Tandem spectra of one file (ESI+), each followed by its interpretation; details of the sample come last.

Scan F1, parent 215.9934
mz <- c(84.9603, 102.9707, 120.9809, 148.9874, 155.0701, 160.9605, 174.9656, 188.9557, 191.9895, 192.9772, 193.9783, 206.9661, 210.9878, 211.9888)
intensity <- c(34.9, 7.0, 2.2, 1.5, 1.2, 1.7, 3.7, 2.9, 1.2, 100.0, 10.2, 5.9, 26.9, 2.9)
Likely inorganic or metal-containing ion. It comes off at 0.9 min.

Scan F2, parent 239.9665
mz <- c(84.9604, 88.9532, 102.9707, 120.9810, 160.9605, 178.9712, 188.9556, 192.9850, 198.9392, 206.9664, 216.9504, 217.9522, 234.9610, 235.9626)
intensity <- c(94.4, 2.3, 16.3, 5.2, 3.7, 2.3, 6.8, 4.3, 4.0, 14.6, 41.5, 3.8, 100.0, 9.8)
Likely inorganic or metal-containing ion. It comes off at 0.9 min.

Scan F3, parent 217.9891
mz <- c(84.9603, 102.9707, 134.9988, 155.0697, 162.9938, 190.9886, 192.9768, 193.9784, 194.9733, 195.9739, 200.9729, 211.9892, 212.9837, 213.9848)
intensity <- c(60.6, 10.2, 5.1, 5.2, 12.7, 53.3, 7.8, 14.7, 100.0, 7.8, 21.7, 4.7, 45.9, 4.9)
Likely inorganic or metal-containing ion. It comes off at 0.9 min.

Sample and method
Listed for the study as a whole: Synechococcus, environmental samples
MS platform: Q Exactive
Method: Pos mode, MS2
Title: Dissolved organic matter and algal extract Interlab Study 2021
Tags: Marine water, Phytoplankton
